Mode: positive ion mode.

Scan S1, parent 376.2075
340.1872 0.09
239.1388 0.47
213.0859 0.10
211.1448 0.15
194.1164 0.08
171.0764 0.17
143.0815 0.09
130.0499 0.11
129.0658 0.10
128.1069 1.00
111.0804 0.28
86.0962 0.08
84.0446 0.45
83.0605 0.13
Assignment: Best ion formula, uncertain: C16H30N3O7+. tR 121 s.
Annotated peaks: 83.0605 C4H7N2+; 84.0446 C4H6NO+; 86.0962 C5H12N+; 111.0804 C7H11O+; 128.1069 C7H14NO+; 129.0658 C5H9N2O2+; 130.0499 C5H8NO3+; 143.0815 C6H11N2O2+; 171.0764 C7H11N2O3+; 211.1448 C11H19N2O2+; 239.1388 C12H19N2O3+; 340.1872 C16H26N3O5+

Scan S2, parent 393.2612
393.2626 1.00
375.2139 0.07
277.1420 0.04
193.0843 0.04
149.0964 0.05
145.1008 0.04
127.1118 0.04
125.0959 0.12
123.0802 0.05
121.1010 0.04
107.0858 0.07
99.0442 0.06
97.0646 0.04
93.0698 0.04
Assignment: Low-mass fragments fit 149.0964 C10H13O+, 145.1008 C11H13+, 127.1118 C8H15O+, 125.0959 C8H13O+, 123.0802 C8H11O+, 121.1010 C9H13+, 107.0858 C8H11+, 99.0442 C5H7O2+, 97.0646 C6H9O+, 93.0698 C7H9+. tR 224 s.

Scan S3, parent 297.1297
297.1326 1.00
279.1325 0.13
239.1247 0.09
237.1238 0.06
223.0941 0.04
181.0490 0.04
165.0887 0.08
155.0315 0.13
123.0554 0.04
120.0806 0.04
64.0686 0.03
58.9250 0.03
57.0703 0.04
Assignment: Mass differences fit C5H8O4 to 165.0887. Low-mass fragments fit 57.0703 C4H9+. tR 127 s.

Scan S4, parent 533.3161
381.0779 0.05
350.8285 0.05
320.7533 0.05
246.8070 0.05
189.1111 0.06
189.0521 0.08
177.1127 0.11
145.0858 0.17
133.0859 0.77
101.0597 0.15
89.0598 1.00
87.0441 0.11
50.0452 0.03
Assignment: [M+H]+ of C23H48O13; a weak lead is OCCOCCOCCOCC(COCCOCCO)(COCCOCCO)COCCOCCO or something close to it. tR 154 s.
Annotated peaks: 87.0441 C4H7O2+; 89.0598 C4H9O2+; 101.0597 C5H9O2+; 133.0859 C6H13O3+; 145.0858 C7H13O3+; 177.1127 C8H17O4+

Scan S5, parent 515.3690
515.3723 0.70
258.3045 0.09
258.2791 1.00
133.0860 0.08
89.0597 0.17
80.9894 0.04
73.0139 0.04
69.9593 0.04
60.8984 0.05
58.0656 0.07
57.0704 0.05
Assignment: Tentative formulas, best first: C27H51N2O7+ (66% of fragment height). Assuming C27H51N2O7+: main product ions: 258.2791 C16H36NO+, 58.0656 C3H8N+, 57.0704 C4H9+. tR 314 s.

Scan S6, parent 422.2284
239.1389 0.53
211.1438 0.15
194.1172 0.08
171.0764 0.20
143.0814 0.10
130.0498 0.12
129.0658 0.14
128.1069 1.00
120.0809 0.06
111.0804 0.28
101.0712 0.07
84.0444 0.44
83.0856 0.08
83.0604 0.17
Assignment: Tentative formulas, best first: C21H32N3O6+ (95% of fragment height). The first would be C21H31N3O6 as [M+H]+. Assuming C21H32N3O6+: main product ions: 239.1389 C12H19N2O3+, 211.1438 C11H19N2O2+, 194.1172 C11H16NO2+, 171.0764 C7H11N2O3+, 143.0814 C6H11N2O2+, 130.0498 C5H8NO3+, 129.0658 C5H9N2O2+, 128.1069 C7H14NO+, 120.0809 C8H10N+, 111.0804 C7H11O+, 101.0712 C4H9N2O+, 84.0444 C4H6NO+, 83.0856 C6H11+, 83.0604 C4H7N2+. tR 192 s.

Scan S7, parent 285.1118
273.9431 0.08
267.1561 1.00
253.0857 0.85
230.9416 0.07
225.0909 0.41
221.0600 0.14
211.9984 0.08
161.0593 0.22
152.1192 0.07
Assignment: The ion is C17H17O4+. tR 101 s.
Annotated peaks: 161.0593 C10H9O2+; 221.0600 C15H9O2+; 225.0909 C15H13O2+; 253.0857 C16H13O3+

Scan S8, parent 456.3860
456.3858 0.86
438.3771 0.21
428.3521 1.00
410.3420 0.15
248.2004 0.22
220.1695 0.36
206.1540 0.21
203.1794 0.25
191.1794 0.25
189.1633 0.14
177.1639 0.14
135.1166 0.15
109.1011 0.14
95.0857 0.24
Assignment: Low-mass fragments fit 135.1166 C10H15+, 109.1011 C8H13+, 95.0857 C7H11+. tR 394 s.

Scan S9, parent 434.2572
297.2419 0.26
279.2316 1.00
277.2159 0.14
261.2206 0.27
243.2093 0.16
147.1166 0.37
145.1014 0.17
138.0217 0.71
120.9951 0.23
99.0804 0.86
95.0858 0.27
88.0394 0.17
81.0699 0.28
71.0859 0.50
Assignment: Tentative formulas, best first: C21H40NO6S+ (93% of fragment height). The first would be C21H39NO6S as [M+H]+. Assuming C21H40NO6S+: assigned ions: 297.2419 C18H33O3+, 279.2316 C18H31O2+, 277.2159 C18H29O2+, 261.2206 C18H29O+, 147.1166 C11H15+, 145.1014 C11H13+, 138.0217 C3H8NO3S+, 120.9951 C3H5O3S+, 99.0804 C6H11O+, 95.0858 C7H11+, 88.0394 C3H6NO2+, 81.0699 C6H9+, 71.0859 C5H11+. tR 220 s.

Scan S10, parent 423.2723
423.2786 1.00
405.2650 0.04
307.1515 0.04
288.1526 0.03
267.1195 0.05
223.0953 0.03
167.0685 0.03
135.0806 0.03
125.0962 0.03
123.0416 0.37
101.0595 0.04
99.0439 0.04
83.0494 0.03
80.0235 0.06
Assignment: Low-mass fragments fit 135.0806 C9H11O+, 125.0962 C8H13O+, 101.0595 C5H9O2+, 99.0439 C5H7O2+, 83.0494 C5H7O+. tR 212 s.

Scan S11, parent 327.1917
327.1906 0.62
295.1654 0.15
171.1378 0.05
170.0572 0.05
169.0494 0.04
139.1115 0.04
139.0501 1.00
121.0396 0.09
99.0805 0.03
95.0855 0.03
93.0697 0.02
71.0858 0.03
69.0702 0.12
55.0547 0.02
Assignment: Tentative formulas, best first: C16H27N2O5+ (98% of fragment height). Mass differences fit CH4O to 295.1654. Low-mass fragments fit 139.0501 C6H7N2O2+, 69.0702 C5H9+. tR 162 s.

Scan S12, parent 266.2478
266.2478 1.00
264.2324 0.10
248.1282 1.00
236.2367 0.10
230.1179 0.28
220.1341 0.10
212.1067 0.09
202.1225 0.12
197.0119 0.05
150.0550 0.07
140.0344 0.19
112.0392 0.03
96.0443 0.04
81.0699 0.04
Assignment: Best ion formula, uncertain: C17H32NO+. Much of the strong signal is not assigned to this ion. tR 256 s.

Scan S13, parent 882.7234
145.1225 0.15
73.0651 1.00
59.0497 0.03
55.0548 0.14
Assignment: Low-mass fragments fit 145.1225 C8H17O2+, 73.0651 C4H9O+, 55.0548 C4H7+. tR 465 s.

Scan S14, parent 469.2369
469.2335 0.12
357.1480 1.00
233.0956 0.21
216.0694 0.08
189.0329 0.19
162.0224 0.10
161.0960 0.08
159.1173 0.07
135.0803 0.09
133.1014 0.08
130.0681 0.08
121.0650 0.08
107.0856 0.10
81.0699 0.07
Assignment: Tentative formulas, best first: C23H37N2O6S+ (97% of fragment height). Low-mass fragments fit 159.1173 C12H15+, 135.0803 C9H11O+, 133.1014 C10H13+, 121.0650 C8H9O+, 107.0856 C8H11+, 81.0699 C6H9+. tR 243 s.

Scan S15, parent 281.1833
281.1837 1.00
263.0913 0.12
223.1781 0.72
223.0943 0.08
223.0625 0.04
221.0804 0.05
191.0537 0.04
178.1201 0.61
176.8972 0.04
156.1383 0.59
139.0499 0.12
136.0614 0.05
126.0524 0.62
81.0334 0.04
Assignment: C13H26N2NaO3+; most likely C13H26N2O3 as [M+Na]+. No structure assigned. tR 98 s.
Possible structures for C13H26N2O3 [M+Na]+ (probability): 2-[3-(hexanoylamino)propyl-dimethylazaniumyl]acetate, CCCCCC(=O)NCCC[N+](C)(C)CC(=O)[O-], p=45%; none of these, p=55%
Annotated peaks: 81.0334 C5H5O+; 126.0524 C4H9NNaO2+; 156.1383 C9H18NO+; 178.1201 C9H17NNaO+; 223.1781 C11H24N2NaO+; 281.1837 C13H26N2NaO3+ precursor

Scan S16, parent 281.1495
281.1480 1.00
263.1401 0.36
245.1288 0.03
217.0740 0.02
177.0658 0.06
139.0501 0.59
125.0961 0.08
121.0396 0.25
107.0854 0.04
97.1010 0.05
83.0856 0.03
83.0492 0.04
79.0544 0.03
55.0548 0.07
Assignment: C14H21N2O4+; most likely C14H20N2O4 as [M+H]+. No structure assigned. tR 151 s.
Annotated peaks: 55.0548 C4H7+; 79.0544 C6H7+; 83.0492 C5H7O+; 83.0856 C6H11+; 97.1010 C7H13+; 107.0854 C8H11+; 121.0396 C6H5N2O+; 125.0961 C8H13O+; 139.0501 C6H7N2O2+; 177.0658 C9H9N2O2+; 245.1288 C14H17N2O2+; 281.1480 C14H21N2O4+ precursor

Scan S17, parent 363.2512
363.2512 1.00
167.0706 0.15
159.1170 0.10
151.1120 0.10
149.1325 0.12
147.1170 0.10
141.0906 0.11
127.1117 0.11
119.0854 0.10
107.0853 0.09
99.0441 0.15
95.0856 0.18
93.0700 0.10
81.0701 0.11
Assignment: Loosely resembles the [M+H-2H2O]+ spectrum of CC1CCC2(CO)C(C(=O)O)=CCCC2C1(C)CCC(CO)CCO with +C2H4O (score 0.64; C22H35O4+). Low-mass fragments fit 159.1170 C12H15+, 151.1120 C10H15O+, 149.1325 C11H17+, 147.1170 C11H15+, 141.0906 C8H13O2+, 127.1117 C8H15O+, 119.0854 C9H11+, 107.0853 C8H11+, 99.0441 C5H7O2+, 95.0856 C7H11+, 93.0700 C7H9+, 81.0701 C6H9+. tR 249 s.

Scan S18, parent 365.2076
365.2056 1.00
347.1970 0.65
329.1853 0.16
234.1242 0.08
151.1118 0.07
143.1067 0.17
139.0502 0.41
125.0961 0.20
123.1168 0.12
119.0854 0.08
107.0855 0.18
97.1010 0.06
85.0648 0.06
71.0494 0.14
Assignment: Tentative formulas, best first: C19H29N2O5+ (93% of fragment height). The first would be C19H28N2O5 as [M+H]+. Assuming C19H29N2O5+: fragment formulas: 347.1970 C19H27N2O4+, 329.1853 C19H25N2O3+, 151.1118 C10H15O+, 143.1067 C8H15O2+, 139.0502 C6H7N2O2+, 125.0961 C8H13O+, 123.1168 C9H15+, 119.0854 C9H11+, 107.0855 C8H11+, 97.1010 C7H13+, 85.0648 C5H9O+, 71.0494 C4H7O+. Mass differences fit H2O to 347.1970. tR 150 s.

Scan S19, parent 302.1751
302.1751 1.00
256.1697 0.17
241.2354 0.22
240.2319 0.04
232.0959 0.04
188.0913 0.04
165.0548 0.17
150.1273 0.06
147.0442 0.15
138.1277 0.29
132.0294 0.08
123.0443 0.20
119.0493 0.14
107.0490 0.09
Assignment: C18H24NO3+; most likely C18H23NO3 as [M+H]+. No structure assigned. tR 271 s.
Annotated peaks: 107.0490 C7H7O+; 119.0493 C8H7O+; 123.0443 C7H7O2+; 138.1277 C9H16N+; 147.0442 C9H7O2+; 150.1273 C10H16N+; 165.0548 C9H9O3+; 232.0959 C13H14NO3+; 256.1697 C17H22NO+; 302.1751 C18H24NO3+ precursor

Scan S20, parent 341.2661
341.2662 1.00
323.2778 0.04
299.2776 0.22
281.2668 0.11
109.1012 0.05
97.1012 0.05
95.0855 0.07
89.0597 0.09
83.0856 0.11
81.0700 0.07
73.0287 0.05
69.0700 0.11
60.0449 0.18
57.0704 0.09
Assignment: The ion is C18H38NaO4+. Another ion of the same compound would help confirm this. tR 356 s.

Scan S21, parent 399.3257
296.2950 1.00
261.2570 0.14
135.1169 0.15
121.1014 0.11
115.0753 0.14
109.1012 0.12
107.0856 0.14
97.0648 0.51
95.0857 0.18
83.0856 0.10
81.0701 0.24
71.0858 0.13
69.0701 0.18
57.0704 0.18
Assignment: The ion is C27H43O2+. Class: Steroids and steroid derivatives. tR 408 s.
Possible structures for C27H42O2 [M+H]+ (probability): Cholest-4-ene-3,6-dione, (8x,9x,14x)-, CC(C)CCCC(C)C1CCC2C3CC(=O)C4=CC(=O)CCC4(C)C3CCC12C, p=7%; CC(C)CCCC(C)C1CCC2C3CC=C4C(=O)C(O)=CCC4(C)C3CCC12C, p=5%; 7-Oxo-cholestenone, CC(C)CCCC(C)C1CCC2C3C(=O)C=C4CC(=O)CCC4(C)C3CCC12C, p=5%; CC(C)CCCC(C)C1CCC2C3CCC45OC4C(=O)C=CC5(C)C3CCC12C, p=4%; none of these, p=79%
Annotated peaks: 57.0704 C4H9+; 69.0701 C5H9+; 71.0858 C5H11+; 81.0701 C6H9+; 83.0856 C6H11+; 95.0857 C7H11+; 97.0648 C6H9O+; 107.0856 C8H11+; 109.1012 C8H13+; 115.0753 C6H11O2+; 121.1014 C9H13+; 135.1169 C10H15+; 261.2570 C19H33+

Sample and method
Organism or sample type: Homo sapiens
Acquired on: Q Exactive
Run details: extract: ethanol-water (1:1); material: skin swab; treatment: bacteriophage therapy with antibiotics; method: C18 reverse phase, positive ESI, Q Exactive; time: day 6; clinical group: Staphylococcus aureus device infection
Study: Bacteriophage
